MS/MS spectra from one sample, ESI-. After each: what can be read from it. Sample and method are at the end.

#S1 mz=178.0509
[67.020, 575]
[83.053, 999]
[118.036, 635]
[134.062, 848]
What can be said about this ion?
Tentative composition C9H8NO3-. Some main peaks are unassigned, so the spectrum may be mixed. RT = 3.3 min CE 15.

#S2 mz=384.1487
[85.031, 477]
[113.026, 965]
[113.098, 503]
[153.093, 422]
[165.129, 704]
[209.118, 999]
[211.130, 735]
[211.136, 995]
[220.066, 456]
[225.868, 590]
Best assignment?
No formula scored well. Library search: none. RT = 5.8 min CE 15.

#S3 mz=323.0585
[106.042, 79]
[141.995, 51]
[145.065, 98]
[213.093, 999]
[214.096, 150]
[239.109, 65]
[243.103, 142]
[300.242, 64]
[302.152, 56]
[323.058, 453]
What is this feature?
Tentative composition C15H15O6S-. Estimated probability 0.58. RT = 3.5 min CE 15.
Peak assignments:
323.058 = precursor
243.103 = C15H15O3- (loss of SO3)
213.093 = C14H13O2-
145.065 = C10H9O-

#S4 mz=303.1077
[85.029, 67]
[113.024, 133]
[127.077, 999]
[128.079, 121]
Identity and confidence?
Neutral losses: C6H8O6 to 127.077. No formula scored well. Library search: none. RT = 3.5 min CE 15.

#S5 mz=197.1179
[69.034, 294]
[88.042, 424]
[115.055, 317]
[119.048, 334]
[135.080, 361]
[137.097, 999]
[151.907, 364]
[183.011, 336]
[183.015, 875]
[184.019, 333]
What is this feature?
Tentative composition C11H17O3-. Some main peaks are unassigned, so the spectrum may be mixed. RT = 3.9 min CE 15.

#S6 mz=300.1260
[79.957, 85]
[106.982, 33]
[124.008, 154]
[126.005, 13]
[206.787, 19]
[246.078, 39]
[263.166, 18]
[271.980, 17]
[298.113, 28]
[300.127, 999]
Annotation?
Ranked ion formulas (unconfirmed): C14H22NO4S- (43% of fragment height). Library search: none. RT = 6.7 min CE 15.

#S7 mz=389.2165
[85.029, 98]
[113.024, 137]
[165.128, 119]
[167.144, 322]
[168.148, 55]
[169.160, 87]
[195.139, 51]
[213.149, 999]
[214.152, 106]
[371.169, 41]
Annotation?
Tentative composition C19H33O8-. Estimated probability 0.54. RT = 6.2 min CE 15.
Peak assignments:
213.149 = C12H21O3-
195.139 = C12H19O2-
169.160 = C11H21O-
167.144 = C11H19O-
165.128 = C11H17O-
113.024 = C5H5O3-
85.029 = C4H5O2-

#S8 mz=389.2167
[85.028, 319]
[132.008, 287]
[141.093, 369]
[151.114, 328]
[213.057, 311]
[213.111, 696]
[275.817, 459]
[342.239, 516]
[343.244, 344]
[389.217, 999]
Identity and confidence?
No formula scored well. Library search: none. RT = 4.1 min CE 15.

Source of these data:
Acquired on: Waters SYNAPT G2-S
